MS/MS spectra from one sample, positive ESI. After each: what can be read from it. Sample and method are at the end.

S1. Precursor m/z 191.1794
93.0704 31 C7H9+ (C7H14 lost)
95.0860 43 C7H11+ (C7H12 lost)
107.0859 85 C8H11+ (C6H12 lost)
109.0651 30
109.1015 49 C8H13+ (C6H10 lost)
121.1014 81
123.0806 100
131.0856 53
133.1013 51
135.0805 58
135.1169 69
163.1481 32 C12H19+ (C2H4 lost)
173.1325 94
191.1791 55 C14H23+ precursor
Assignment: Ion formula C14H23+; adduct and structure open. This scan alone may not settle the call. Estimated probability 0.96. Observed at 579 s.

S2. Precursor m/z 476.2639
95.0860 4 C7H11+
105.0703 13 C8H9+
107.0859 11 C8H11+
109.0652 5 C7H9O+
123.0807 11
133.0649 7 C9H9O+
151.0754 100 C9H11O2+
219.1015 14 C13H15O3+
233.1172 13 C14H17O3+
261.1121 36 C15H17O4+
287.1277 15 C17H19O4+
305.1383 14 C17H21O5+
383.1852 56 C23H27O5+ (C3H11NO2 lost)
401.1958 25 C23H29O6+ (C3H9NO lost)
Assignment: C26H38NO7+; most likely C26H34O7 as [M+NH4]+. No structure assigned. Estimated probability 0.83. Observed at 541 s.

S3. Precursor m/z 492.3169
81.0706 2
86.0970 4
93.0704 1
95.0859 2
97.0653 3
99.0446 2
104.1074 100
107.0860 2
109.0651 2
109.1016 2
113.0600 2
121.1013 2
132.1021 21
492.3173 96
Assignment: Tentative formulas, best first: C24H46NO9+ (score 0.80, explains 94%). Low-mass fragments fit 132.1021 C6H14NO2+, 104.1074 C5H14NO+. Observed at 443 s.

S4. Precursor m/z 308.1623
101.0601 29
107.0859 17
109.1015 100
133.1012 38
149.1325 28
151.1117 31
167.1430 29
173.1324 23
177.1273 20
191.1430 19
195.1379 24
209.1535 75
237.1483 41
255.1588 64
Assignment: Mass differences fit C2H8NO4P to 167.1430. Low-mass fragments fit 173.1324 C13H17+, 167.1430 C11H19O+, 151.1117 C10H15O+, 149.1325 C11H17+, 109.1015 C8H13+, 107.0859 C8H11+, 101.0601 C5H9O2+. Observed at 450 s.

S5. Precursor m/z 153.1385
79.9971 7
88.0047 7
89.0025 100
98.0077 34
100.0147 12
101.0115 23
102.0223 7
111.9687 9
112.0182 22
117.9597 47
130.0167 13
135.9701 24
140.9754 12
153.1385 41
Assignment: Best ion formula, uncertain: C9H17N2+. The call may need more than this one scan. Some main peaks are unassigned, so the spectrum may be mixed. Observed at 784 s.

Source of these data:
Source given for the study: environmental samples
MS platform: Q Exactive
Extract: PPL solid-phase extraction
Material: seawater dissolved organic matter
Data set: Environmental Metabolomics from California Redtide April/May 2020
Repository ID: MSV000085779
